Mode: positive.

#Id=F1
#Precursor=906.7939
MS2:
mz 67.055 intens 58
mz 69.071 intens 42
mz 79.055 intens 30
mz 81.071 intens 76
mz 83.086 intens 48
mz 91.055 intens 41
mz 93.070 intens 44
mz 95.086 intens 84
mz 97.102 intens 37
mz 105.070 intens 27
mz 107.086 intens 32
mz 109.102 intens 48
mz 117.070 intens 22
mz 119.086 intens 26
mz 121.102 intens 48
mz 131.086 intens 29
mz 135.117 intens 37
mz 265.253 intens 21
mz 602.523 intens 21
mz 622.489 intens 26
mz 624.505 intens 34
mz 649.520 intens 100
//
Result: Ion formula probably C57H105NNaO5+. Another ion of the same compound would help confirm this. The spectrum may be mixed. RT = 21.0 min Energy setting: 27.5.
Annotated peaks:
- 649.520 C41H70NaO4+
- 131.086 C10H11+
- 119.086 C9H11+
- 117.070 C9H9+
- 109.102 C8H13+
- 107.086 C8H11+
- 105.070 C8H9+
- 97.102 C7H13+
- 95.086 C7H11+
- 93.070 C7H9+
- 91.055 C7H7+
- 83.086 C6H11+
- 81.071 C6H9+
- 79.055 C6H7+
- 69.071 C5H9+
- 67.055 C5H7+

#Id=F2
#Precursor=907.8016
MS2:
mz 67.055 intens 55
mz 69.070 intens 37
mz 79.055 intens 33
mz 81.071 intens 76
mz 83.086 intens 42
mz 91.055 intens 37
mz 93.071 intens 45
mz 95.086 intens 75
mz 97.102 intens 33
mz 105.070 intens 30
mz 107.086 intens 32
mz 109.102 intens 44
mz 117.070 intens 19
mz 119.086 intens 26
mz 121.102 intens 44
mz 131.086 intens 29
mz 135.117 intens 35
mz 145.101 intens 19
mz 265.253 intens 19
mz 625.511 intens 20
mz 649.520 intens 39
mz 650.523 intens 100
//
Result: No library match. No formula scored well. Small ions: 145.101 C11H13+, 131.086 C10H11+, 119.086 C9H11+, 117.070 C9H9+, 109.102 C8H13+, 107.086 C8H11+, 105.070 C8H9+, 97.102 C7H13+, 95.086 C7H11+, 93.071 C7H9+, 91.055 C7H7+, 83.086 C6H11+, 81.071 C6H9+, 79.055 C6H7+, 69.070 C5H9+, 67.055 C5H7+. Possible markers: 91.055 (benzyl or tropylium). RT = 21.0 min Energy setting: 27.5.

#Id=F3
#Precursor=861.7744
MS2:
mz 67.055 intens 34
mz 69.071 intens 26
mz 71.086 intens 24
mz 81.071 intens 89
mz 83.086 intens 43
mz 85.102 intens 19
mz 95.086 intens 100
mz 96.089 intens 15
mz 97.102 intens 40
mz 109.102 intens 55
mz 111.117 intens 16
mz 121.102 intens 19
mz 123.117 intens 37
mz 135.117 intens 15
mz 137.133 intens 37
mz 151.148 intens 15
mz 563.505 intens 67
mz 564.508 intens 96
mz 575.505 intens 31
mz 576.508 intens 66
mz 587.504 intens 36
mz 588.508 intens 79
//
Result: Ion formula probably C54H102NO6+. RT = 21.0 min Energy setting: 27.5.

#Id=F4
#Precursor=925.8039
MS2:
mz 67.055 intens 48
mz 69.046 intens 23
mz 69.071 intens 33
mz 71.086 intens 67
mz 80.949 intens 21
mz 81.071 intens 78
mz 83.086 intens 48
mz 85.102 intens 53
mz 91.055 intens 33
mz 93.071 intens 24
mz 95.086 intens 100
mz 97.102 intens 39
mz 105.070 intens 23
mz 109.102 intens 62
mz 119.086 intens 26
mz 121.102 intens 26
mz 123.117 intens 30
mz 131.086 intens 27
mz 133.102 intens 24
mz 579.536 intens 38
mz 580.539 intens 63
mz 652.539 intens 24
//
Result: Ion formula probably C59H106NO6+. RT = 21.1 min Energy setting: 27.5.

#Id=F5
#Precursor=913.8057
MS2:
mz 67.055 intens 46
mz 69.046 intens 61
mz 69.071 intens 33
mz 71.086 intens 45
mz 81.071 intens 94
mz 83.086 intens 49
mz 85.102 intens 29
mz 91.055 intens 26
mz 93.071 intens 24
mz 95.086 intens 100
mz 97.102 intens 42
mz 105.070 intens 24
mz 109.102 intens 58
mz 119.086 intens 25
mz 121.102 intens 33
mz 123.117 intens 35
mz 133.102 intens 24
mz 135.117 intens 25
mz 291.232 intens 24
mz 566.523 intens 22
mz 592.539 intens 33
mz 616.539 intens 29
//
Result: Ion formula probably C58H106NO6+. RT = 21.1 min Energy setting: 27.5.

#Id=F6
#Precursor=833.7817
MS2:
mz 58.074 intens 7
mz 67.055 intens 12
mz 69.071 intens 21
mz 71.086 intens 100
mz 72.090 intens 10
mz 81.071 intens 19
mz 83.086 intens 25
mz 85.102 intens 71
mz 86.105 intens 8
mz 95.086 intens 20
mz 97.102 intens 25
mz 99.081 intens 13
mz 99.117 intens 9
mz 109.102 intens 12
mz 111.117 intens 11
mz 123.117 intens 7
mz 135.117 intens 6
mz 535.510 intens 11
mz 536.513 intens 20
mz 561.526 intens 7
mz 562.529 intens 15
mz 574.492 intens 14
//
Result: Ion formula probably C53H102NO5+. RT = 21.1 min Energy setting: 27.5.

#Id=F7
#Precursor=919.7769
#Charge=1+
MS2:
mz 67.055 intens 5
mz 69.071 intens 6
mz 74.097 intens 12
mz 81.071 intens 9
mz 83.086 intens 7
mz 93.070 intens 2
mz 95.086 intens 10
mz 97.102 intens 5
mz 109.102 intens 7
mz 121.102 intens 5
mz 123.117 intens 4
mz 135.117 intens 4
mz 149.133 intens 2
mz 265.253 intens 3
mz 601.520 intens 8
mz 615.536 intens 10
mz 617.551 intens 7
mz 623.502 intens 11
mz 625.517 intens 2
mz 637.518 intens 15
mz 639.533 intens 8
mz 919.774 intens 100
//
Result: Ion C58H104NaO6+, likely [M+Na]+ of C58H104O6; structure open. Likely class: Glycerolipids. RT = 21.1 min Energy setting: 27.5.
Annotated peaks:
- 919.774 precursor
- 639.533 C40H72NaO4+
- 637.518 C40H70NaO4+
- 625.517 C39H70NaO4+
- 623.502 C39H68NaO4+
- 617.551 C38H74NaO4+
- 265.253 C18H33O+
- 109.102 C8H13+
- 97.102 C7H13+
- 95.086 C7H11+
- 93.070 C7H9+
- 83.086 C6H11+
- 81.071 C6H9+
- 69.071 C5H9+
- 67.055 C5H7+

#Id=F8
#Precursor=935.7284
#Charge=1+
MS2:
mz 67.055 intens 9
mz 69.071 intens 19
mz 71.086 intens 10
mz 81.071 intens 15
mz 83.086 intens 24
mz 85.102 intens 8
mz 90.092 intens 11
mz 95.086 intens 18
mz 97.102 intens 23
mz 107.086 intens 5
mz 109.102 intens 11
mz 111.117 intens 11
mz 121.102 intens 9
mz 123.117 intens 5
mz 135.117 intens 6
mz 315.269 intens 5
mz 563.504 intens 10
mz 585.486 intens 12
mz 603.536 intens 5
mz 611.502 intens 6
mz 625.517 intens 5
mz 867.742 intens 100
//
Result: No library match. No formula scored well. Small ions: 111.117 C8H15+, 109.102 C8H13+, 97.102 C7H13+, 95.086 C7H11+, 90.092 C4H12NO+, 85.102 C6H13+, 83.086 C6H11+, 81.071 C6H9+, 71.086 C5H11+, 69.071 C5H9+, 67.055 C5H7+. RT = 21.1 min Energy setting: 27.5.

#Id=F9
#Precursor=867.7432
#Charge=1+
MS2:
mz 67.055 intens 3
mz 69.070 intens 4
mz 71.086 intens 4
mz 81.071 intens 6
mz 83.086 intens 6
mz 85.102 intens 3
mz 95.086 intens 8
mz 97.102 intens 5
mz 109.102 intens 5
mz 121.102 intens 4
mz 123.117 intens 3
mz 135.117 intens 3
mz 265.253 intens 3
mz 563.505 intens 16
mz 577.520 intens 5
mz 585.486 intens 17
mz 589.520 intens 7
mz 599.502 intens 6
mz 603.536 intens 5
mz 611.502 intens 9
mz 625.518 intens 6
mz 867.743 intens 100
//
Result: Ion formula probably C54H100NaO6+. RT = 21.1 min Energy setting: 27.5.
Annotated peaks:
- 867.743 precursor
- 625.518 C39H70NaO4+
- 611.502 C38H68NaO4+
- 599.502 C37H68NaO4+
- 585.486 C36H66NaO4+
- 265.253 C18H33O+
- 109.102 C8H13+
- 97.102 C7H13+
- 95.086 C7H11+
- 85.102 C6H13+
- 83.086 C6H11+
- 81.071 C6H9+
- 71.086 C5H11+
- 69.070 C5H9+
- 67.055 C5H7+

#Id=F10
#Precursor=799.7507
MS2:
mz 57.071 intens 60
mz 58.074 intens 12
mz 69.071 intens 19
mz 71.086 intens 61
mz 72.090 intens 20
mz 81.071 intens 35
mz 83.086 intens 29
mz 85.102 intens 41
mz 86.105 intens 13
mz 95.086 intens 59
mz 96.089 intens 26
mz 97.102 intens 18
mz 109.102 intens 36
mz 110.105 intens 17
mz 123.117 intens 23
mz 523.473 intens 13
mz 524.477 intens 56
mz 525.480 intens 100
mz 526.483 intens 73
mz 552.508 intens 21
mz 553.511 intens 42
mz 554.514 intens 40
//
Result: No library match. No formula scored well. Small ions: 109.102 C8H13+, 97.102 C7H13+, 95.086 C7H11+, 85.102 C6H13+, 83.086 C6H11+, 81.071 C6H9+, 71.086 C5H11+, 69.071 C5H9+. RT = 21.2 min Energy setting: 27.5.

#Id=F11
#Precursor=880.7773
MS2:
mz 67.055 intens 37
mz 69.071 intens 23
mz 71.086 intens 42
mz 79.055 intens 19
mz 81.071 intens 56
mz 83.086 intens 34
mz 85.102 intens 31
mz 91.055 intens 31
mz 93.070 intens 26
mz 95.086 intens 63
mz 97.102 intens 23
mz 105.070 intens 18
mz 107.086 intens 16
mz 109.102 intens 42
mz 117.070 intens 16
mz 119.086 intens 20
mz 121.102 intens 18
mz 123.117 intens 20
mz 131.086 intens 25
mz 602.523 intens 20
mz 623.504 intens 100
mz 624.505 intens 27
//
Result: Ion formula probably C57H102NO5+. Another ion of the same compound would help confirm this. The spectrum may be mixed. RT = 21.2 min Energy setting: 27.5.
Annotated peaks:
- 623.504 C41H67O4+
- 131.086 C10H11+
- 119.086 C9H11+
- 117.070 C9H9+
- 109.102 C8H13+
- 107.086 C8H11+
- 105.070 C8H9+
- 97.102 C7H13+
- 95.086 C7H11+
- 93.070 C7H9+
- 91.055 C7H7+
- 85.102 C6H13+
- 83.086 C6H11+
- 81.071 C6H9+
- 79.055 C6H7+
- 71.086 C5H11+
- 69.071 C5H9+
- 67.055 C5H7+

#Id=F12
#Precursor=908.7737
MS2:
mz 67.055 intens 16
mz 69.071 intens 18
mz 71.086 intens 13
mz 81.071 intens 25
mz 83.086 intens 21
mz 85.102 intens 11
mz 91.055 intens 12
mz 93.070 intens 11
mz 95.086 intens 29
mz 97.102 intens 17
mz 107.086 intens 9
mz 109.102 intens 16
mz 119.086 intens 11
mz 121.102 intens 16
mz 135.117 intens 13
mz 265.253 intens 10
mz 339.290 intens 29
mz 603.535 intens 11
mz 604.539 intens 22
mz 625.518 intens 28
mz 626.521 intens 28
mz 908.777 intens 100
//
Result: Ion formula probably C57H104NaO6+. The spectrum may be mixed. RT = 21.2 min Energy setting: 27.5.

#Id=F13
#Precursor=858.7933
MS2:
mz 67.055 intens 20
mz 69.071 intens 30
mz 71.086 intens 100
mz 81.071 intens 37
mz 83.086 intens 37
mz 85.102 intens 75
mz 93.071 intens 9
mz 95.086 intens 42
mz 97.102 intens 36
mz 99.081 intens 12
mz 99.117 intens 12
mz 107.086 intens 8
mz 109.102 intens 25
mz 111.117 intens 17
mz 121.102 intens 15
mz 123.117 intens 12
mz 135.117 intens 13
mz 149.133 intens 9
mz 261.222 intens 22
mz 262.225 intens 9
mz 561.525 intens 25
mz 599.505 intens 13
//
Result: Ion formula probably C55H104NO5+. RT = 21.2 min Energy setting: 27.5.
Annotated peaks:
- 561.525 C37H69O3+
- 261.222 C18H29O+
- 111.117 C8H15+
- 109.102 C8H13+
- 107.086 C8H11+
- 99.117 C7H15+
- 99.081 C6H11O+
- 97.102 C7H13+
- 95.086 C7H11+
- 93.071 C7H9+
- 85.102 C6H13+
- 83.086 C6H11+
- 81.071 C6H9+
- 71.086 C5H11+
- 69.071 C5H9+
- 67.055 C5H7+

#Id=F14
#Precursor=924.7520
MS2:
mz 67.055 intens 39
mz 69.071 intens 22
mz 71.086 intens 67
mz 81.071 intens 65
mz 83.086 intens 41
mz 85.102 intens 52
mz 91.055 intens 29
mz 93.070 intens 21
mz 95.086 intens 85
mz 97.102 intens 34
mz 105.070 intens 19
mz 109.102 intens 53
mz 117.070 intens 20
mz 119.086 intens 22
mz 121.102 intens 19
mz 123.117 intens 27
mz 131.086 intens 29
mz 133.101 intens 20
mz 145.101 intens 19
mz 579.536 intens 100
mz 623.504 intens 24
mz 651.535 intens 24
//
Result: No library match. No formula scored well. Small ions: 145.101 C11H13+, 133.101 C10H13+, 131.086 C10H11+, 119.086 C9H11+, 117.070 C9H9+, 109.102 C8H13+, 105.070 C8H9+, 97.102 C7H13+, 95.086 C7H11+, 93.070 C7H9+, 91.055 C7H7+, 85.102 C6H13+, 83.086 C6H11+, 81.071 C6H9+, 71.086 C5H11+, 69.071 C5H9+, 67.055 C5H7+. Possible markers: 91.055 (benzyl or tropylium). The spectrum may be mixed. RT = 21.3 min Energy setting: 27.5.

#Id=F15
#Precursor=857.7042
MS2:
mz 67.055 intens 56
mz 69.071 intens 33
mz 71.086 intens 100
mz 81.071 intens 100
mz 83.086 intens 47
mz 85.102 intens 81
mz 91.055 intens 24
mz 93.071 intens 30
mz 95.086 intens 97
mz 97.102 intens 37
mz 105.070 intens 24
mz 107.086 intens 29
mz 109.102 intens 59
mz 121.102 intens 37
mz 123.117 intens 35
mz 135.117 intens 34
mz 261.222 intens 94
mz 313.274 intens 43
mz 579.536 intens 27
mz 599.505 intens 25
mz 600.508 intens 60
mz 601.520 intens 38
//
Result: Ion formula probably C52H98KO6+. RT = 21.3 min Energy setting: 27.5.
Annotated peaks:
- 601.520 C39H69O4+
- 579.536 C37H71O4+
- 313.274 C19H37O3+
- 261.222 C18H29O+
- 109.102 C8H13+
- 107.086 C8H11+
- 105.070 C8H9+
- 97.102 C7H13+
- 95.086 C7H11+
- 93.071 C7H9+
- 91.055 C7H7+
- 85.102 C6H13+
- 83.086 C6H11+
- 81.071 C6H9+
- 71.086 C5H11+
- 69.071 C5H9+
- 67.055 C5H7+

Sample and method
Organism or sample type: Homo sapiens
Mass spectrometer: Thermo Q Exactive Orbitrap
Extract: hexane phase (neutral lipids)
Material: adipose tissue
Clinical group: healthy
Sample: sample source: Abdominal WAT; extraction phase: HEX; chromatography: Reversed phase; Thermo Accucore C18 (150 x 2.1mm,2.6um)
Title: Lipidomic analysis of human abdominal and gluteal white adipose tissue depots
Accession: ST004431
